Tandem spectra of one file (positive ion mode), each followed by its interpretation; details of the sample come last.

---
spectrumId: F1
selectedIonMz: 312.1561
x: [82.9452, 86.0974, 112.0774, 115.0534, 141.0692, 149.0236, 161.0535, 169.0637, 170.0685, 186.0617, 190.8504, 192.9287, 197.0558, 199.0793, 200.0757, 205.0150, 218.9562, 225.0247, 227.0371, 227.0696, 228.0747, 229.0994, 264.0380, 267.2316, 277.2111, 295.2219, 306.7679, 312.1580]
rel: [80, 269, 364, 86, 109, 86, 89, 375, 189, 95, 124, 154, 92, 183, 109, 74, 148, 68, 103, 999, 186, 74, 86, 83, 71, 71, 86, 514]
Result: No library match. Formula: undetermined. By mass alone: 141.0692 C11H9+, 115.0534 C9H7+. RT 4.2 min.

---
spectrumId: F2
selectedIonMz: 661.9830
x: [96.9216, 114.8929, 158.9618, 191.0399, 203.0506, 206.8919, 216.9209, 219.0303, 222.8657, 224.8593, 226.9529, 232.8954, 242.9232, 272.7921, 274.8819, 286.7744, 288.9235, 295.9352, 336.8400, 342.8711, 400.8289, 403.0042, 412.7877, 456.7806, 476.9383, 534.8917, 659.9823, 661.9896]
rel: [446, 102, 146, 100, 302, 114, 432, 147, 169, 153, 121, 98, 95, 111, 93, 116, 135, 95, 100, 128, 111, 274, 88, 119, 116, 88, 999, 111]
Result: Reads as inorganic or metal-containing ion. RT 0.2 min.

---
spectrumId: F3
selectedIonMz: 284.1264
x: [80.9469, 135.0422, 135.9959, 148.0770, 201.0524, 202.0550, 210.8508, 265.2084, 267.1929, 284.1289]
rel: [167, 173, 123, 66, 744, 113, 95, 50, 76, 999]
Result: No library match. Formula candidates: C9H22N3O5S+ (47% of fragment height). RT 4.1 min.

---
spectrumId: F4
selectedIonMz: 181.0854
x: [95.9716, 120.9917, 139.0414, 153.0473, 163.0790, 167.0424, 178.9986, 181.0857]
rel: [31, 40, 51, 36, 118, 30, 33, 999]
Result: C10H13O3+; most likely C10H12O3 as [M+H]+. No structure assigned. RT 3.4 min.

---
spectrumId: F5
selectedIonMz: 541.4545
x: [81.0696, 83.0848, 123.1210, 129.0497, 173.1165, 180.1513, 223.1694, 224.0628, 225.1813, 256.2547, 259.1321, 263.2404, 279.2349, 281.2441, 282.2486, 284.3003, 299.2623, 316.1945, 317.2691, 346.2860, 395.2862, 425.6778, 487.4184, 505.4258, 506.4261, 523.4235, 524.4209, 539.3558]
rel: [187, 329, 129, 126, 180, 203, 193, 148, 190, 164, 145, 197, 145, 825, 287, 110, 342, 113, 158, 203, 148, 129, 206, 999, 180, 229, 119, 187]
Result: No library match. Formula: undetermined. By mass alone: 173.1165 C9H17O3+, 83.0848 C6H11+, 81.0696 C6H9+. RT 5.6 min.

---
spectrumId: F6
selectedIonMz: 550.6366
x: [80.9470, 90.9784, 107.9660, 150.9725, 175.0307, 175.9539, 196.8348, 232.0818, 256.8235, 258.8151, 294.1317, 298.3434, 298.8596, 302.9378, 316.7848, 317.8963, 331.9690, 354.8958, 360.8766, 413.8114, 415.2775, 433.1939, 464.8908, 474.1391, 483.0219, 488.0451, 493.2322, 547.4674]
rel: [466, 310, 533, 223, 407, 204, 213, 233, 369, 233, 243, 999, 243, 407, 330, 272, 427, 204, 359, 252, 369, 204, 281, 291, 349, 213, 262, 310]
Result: Reads as inorganic or metal-containing ion. RT 7.3 min.

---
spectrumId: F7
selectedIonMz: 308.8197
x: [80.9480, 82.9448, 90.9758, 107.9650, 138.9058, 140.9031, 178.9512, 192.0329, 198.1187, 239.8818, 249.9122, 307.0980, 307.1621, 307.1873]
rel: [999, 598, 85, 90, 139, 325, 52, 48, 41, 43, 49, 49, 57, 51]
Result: Reads as inorganic or metal-containing ion. RT 6.8 min.

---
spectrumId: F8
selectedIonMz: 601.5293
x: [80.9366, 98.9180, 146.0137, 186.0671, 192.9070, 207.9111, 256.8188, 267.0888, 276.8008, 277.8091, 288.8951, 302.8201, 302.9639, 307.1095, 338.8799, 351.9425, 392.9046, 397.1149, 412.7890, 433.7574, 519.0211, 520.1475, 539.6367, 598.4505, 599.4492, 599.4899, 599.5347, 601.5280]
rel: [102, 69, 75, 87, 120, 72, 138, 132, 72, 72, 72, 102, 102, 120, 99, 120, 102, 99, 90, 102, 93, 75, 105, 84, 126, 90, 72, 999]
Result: Reads as inorganic or metal-containing ion. RT 6.6 min.

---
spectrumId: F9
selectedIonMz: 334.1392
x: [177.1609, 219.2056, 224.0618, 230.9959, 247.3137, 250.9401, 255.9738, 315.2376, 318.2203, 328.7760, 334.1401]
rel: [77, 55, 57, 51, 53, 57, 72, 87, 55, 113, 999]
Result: Tentative composition C19H21NNaO3+. This ion alone may not settle the call. RT 4.2 min.

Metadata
Organism or sample type: Homo sapiens
Mass spectrometer: maXis
Title: DrugMetabolism
Repository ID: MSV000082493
